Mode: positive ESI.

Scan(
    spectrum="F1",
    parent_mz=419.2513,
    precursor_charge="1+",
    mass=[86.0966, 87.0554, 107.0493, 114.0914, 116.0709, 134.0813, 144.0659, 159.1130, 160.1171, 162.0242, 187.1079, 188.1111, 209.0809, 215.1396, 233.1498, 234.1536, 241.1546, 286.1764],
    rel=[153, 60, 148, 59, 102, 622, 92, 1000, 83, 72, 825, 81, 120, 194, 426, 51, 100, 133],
    label=["C5H12N+", "C3H7N2O+", "C7H7O+", "C6H12NO+", "C5H10NO2+", "C5H12NO3+", "C6H10NO3+", "C7H15N2O2+", "", "", "C8H15N2O3+", "", "C11H13O4+", "C10H19N2O3+", "C10H21N2O4+", "", "C12H21N2O3+", "C13H24N3O4+"]
)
Ion formula probably C18H35N4O7+. Estimated probability 0.74. Elutes at 1.6 min.

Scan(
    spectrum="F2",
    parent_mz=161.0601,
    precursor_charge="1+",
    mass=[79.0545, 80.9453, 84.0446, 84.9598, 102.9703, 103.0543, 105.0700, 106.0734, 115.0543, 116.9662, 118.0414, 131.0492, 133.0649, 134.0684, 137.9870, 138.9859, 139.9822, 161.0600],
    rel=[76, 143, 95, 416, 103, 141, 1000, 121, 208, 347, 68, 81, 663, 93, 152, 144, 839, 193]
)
Ion formula C10H9O2+; adduct and structure open. Possibly formed in the source. Much of the strong signal is not assigned to this ion. Elutes at 1.7 min.

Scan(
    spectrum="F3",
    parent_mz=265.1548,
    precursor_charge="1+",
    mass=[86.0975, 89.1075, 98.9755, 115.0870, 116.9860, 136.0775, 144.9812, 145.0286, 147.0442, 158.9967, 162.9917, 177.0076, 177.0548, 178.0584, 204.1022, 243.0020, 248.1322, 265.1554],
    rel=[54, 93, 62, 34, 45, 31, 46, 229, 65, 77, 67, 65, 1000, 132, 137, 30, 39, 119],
    label=["", "C4H13N2+ from *NCCCCN", "", "", "", "", "", "C9H5O2+", "C9H7O2+ coumaroyl acylium", "", "", "", "C10H9O3+ feruloyl acylium", "", "C12H14NO2+ (C2H7NO lost)", "", "", "precursor"]
)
Best structure, with high confidence: Feruloylputrescine, COc1cc(C=CC(=O)NCCCCN)ccc1O (C14H20N2O3, [M+H]+). Likely class: Cinnamic acids and derivatives. A better scan would help confirm this. Estimated probability 0.91. Elutes at 1.2 min.
Possible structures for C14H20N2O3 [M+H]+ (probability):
  Feruloylputrescine, COc1cc(C=CC(=O)NCCCCN)ccc1O, p=91%
  none of these, p=9%

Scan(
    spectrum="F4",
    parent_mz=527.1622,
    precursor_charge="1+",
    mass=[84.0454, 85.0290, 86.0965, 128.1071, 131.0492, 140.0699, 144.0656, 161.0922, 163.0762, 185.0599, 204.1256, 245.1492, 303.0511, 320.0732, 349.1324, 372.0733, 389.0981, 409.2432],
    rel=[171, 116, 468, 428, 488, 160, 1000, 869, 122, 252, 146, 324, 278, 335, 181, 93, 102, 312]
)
Small ions: 161.0922 C6H13N2O3+, 144.0656 C6H10NO3+, 86.0965 C5H12N+, 85.0290 C4H5O2+, 84.0454 C4H6NO+. Possible markers: 86.0965 (leucine or isoleucine immonium), 84.0454 (glutamate or glutamine fragment). Tentative formulas, best first: C21H27N4O12+ 0.09. Elutes at 1.4 min.

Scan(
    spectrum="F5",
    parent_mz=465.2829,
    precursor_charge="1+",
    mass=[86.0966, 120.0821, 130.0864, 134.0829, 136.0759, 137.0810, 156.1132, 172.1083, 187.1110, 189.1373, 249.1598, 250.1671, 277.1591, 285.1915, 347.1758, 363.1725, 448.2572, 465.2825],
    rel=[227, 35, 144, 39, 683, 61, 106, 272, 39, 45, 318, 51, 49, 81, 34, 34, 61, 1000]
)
Small ions: 86.0966 C5H12N+. Possible markers: 86.0966 (leucine or isoleucine immonium). Tentative formulas, best first: C25H38N4NaO3+ 0.10. Elutes at 1.6 min.

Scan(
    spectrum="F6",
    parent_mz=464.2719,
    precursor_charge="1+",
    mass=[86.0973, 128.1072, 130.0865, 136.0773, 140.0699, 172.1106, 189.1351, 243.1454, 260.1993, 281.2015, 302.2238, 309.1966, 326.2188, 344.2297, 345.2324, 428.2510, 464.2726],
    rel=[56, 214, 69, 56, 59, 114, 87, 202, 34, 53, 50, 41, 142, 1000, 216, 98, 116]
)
Small ions: 130.0865 C6H12NO2+, 128.1072 C7H14NO+, 86.0973 C5H12N+. Elutes at 1.4 min.

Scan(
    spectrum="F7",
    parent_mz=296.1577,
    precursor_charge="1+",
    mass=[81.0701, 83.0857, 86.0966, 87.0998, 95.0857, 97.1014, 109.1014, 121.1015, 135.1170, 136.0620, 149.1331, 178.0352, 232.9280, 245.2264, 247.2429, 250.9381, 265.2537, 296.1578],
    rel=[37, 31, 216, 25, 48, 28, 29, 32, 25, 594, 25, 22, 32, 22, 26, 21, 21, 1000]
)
Ion formula C12H23N3NaO4+; adduct and structure open. This ion alone may not settle the call. Elutes at 1.1 min.

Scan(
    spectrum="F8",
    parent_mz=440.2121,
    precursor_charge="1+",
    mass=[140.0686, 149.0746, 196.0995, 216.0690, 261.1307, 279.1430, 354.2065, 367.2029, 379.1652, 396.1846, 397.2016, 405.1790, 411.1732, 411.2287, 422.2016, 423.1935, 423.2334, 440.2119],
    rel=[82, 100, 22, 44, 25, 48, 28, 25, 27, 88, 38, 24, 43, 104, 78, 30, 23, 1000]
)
Neutral losses: H2O to 422.2016. Elutes at 1.6 min.

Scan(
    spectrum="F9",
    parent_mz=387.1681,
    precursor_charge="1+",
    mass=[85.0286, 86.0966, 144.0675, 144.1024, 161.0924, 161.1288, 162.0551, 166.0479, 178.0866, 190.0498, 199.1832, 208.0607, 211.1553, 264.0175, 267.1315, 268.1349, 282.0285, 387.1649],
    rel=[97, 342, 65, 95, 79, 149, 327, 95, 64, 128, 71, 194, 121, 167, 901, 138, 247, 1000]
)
Small ions: 144.1024 C7H14NO2+, 86.0966 C5H12N+, 85.0286 C4H5O2+. Possible markers: 86.0966 (leucine or isoleucine immonium). Elutes at 1.5 min.

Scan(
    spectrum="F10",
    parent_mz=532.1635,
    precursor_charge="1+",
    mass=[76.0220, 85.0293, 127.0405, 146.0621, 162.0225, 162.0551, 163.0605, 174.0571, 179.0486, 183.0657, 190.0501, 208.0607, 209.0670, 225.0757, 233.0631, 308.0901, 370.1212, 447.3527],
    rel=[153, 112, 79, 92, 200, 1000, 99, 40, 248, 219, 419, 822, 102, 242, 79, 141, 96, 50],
    label=["", "C4H5O2+", "", "", "", "C9H8NO2+", "", "", "C13H7O+", "C9H11O4+", "C10H8NO3+", "C10H10NO4+", "", "C11H13O5+", "", "C15H16O7+•", "", ""]
)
Likely formula C22H29NO14 ([M+H]+, ion C22H30NO14+). Estimated probability 0.78. Elutes at 1.4 min.

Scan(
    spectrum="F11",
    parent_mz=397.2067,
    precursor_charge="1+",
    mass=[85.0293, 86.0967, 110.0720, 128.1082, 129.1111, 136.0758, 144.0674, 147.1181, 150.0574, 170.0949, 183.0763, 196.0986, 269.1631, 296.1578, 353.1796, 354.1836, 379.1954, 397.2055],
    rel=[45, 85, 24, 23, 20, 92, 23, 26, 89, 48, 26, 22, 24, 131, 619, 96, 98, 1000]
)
Neutral losses: H2O to 379.1954. Small ions: 86.0967 C5H12N+, 85.0293 C4H5O2+. Elutes at 1.4 min.

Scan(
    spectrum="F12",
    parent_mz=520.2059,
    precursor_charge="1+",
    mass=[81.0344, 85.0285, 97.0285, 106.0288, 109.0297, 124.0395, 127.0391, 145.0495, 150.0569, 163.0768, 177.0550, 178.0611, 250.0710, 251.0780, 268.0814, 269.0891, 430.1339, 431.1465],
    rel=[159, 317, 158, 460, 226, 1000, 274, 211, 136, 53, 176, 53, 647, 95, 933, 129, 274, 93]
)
Small ions: 85.0285 C4H5O2+, 81.0344 C5H5O+. Elutes at 1.7 min.

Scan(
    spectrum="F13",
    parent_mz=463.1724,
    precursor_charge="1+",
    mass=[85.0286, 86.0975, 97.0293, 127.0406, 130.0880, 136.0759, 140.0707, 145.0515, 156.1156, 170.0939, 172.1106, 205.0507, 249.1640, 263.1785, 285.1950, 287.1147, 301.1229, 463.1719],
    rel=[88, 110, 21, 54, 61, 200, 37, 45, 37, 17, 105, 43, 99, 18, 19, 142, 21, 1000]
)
Small ions: 97.0293 C5H5O2+, 86.0975 C5H12N+, 85.0286 C4H5O2+. Possible markers: 86.0975 (leucine or isoleucine immonium). Elutes at 1.6 min.

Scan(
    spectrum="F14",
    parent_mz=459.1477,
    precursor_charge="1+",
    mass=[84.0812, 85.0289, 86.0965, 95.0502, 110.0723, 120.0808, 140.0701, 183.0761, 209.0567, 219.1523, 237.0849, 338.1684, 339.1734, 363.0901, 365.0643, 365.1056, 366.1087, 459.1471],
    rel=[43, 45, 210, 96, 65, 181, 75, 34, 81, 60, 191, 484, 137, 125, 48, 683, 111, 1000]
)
Small ions: 120.0808 C8H10N+, 86.0965 C5H12N+, 85.0289 C4H5O2+, 84.0812 C5H10N+. Possible markers: 120.0808 (phenylalanine immonium), 86.0965 (leucine or isoleucine immonium). Elutes at 1.5 min.

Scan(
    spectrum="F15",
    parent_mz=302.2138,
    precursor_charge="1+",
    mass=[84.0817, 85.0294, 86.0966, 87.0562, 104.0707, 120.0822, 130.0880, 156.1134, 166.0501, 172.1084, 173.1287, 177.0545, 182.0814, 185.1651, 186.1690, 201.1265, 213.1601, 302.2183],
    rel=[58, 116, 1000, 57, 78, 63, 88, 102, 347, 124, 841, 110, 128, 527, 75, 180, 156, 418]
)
Small ions: 104.0707 C4H10NO2+, 87.0562 C3H7N2O+, 86.0966 C5H12N+, 85.0294 C4H5O2+, 84.0817 C5H10N+. Possible markers: 86.0966 (leucine or isoleucine immonium). Elutes at 1.6 min.

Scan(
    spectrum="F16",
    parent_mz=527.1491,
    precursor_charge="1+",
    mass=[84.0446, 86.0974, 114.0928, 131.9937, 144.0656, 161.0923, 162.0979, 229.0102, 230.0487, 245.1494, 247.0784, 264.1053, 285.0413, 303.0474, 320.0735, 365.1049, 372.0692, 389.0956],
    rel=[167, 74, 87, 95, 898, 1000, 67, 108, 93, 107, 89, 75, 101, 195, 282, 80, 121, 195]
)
Small ions: 144.0656 C6H10NO3+, 86.0974 C5H12N+, 84.0446 C4H6NO+. Possible markers: 84.0446 (glutamate or glutamine fragment). Tentative formulas, best first: C22H27N2O13+ 0.09. Elutes at 1.3 min.

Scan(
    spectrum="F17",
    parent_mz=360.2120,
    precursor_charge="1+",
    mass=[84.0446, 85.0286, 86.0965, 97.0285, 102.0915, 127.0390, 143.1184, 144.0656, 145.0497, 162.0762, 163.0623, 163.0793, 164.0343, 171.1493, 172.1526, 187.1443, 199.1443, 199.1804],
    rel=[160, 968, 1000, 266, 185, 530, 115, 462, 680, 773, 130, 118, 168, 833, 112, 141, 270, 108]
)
Small ions: 144.0656 C6H10NO3+, 143.1184 C7H15N2O+, 86.0965 C5H12N+, 85.0286 C4H5O2+, 84.0446 C4H6NO+. Possible markers: 86.0965 (leucine or isoleucine immonium), 84.0446 (glutamate or glutamine fragment). Tentative formulas, best first: C16H30N3O6+ 0.20. Elutes at 1.4 min.

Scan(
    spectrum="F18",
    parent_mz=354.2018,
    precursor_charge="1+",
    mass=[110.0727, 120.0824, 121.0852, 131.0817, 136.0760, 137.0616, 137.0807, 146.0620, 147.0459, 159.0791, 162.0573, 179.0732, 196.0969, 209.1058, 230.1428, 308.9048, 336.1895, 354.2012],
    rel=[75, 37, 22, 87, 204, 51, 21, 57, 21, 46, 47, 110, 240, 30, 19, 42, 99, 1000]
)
Tentative formulas, best first: C17H28N3O5+ 0.76. The first would be C17H27N3O5 as [M+H]+. If C17H28N3O5+: fragments: 196.0969 C10H14NO3+, 136.0760 C8H10NO+, 131.0817 C5H11N2O2+, 121.0852 C5H13O3+. Elutes at 1.5 min.

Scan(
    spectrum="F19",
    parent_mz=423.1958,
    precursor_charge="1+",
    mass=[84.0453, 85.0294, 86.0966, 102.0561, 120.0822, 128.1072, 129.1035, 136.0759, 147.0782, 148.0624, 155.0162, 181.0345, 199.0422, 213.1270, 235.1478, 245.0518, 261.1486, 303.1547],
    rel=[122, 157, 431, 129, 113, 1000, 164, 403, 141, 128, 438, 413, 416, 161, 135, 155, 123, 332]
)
Small ions: 86.0966 C5H12N+, 85.0294 C4H5O2+, 84.0453 C4H6NO+. Possible markers: 86.0966 (leucine or isoleucine immonium). Elutes at 1.6 min.

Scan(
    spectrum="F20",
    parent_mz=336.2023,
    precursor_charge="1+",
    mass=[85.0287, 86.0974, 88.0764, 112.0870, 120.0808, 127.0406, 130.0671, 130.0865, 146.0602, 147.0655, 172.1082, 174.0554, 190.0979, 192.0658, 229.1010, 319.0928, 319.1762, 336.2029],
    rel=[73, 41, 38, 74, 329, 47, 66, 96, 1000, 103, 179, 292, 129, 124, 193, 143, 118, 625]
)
Neutral losses: NH3 to 319.1762. Tentative formulas, best first: C15H30NO7+ 0.71. If C15H30NO7+: assigned ions: 319.1762 C15H27O7+, 174.0554 C10H8NO2+, 85.0287 C4H5O2+. Elutes at 1.5 min.

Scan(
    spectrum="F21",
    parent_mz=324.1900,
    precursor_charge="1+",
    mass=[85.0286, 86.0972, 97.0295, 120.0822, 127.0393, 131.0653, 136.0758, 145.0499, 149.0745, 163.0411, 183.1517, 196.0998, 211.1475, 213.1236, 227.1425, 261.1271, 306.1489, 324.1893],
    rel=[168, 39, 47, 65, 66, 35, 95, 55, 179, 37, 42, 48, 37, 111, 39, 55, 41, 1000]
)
Small ions: 127.0393 C6H7O3+, 86.0972 C5H12N+, 85.0286 C4H5O2+. Possible markers: 86.0972 (leucine or isoleucine immonium). Elutes at 1.5 min.

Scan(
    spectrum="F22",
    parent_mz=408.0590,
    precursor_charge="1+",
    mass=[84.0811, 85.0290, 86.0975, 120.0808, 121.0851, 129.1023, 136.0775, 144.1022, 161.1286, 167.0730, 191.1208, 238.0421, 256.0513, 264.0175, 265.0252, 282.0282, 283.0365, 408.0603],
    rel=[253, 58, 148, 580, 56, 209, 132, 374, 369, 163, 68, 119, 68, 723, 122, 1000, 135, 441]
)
Small ions: 144.1022 C7H14NO2+, 120.0808 C8H10N+, 85.0290 C4H5O2+, 84.0811 C5H10N+. Possible markers: 120.0808 (phenylalanine immonium), 84.0811 (lysine or pipecolate immonium). Elutes at 1.5 min.

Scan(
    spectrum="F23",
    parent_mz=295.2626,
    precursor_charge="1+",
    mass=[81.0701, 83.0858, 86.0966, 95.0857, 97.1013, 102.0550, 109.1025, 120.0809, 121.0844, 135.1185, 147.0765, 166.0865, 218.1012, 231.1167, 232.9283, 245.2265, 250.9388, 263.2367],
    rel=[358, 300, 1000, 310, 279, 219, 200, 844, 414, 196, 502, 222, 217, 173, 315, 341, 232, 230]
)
Neutral losses: CH4O to 263.2367. Small ions: 97.1013 C7H13+, 95.0857 C7H11+, 86.0966 C5H12N+, 83.0858 C6H11+, 81.0701 C6H9+. Possible markers: 86.0966 (leucine or isoleucine immonium). Elutes at 1.3 min.

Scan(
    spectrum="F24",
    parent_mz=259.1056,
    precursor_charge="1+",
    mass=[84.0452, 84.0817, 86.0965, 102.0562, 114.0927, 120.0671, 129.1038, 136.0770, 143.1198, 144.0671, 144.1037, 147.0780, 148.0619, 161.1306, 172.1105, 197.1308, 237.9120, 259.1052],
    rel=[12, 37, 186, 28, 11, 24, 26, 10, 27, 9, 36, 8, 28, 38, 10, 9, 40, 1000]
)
Ion formula C12H16N2NaO3+; adduct and structure open. This ion alone may not settle the call. Elutes at 1.4 min.

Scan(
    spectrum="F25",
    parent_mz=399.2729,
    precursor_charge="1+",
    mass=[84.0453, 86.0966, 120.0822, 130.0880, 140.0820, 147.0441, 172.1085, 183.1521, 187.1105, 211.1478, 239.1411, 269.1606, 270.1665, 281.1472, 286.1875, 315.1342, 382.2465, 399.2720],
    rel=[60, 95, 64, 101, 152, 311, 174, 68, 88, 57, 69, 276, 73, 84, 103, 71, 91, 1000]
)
Neutral losses: NH3 to 382.2465. Small ions: 86.0966 C5H12N+, 84.0453 C4H6NO+. Possible markers: 86.0966 (leucine or isoleucine immonium), 84.0453 (glutamate or glutamine fragment). Elutes at 1.5 min.

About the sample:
Organism or sample type: Zea mays with Bacillus subtilis
Instrument: Q-Exactive
Preparation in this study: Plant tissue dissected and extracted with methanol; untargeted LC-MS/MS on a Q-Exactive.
Treatment: Bacillus subtilis inoculation
Extract: methanol
Material: corn plant tissue
Title: Corn-Bacillus Interaction V
Repository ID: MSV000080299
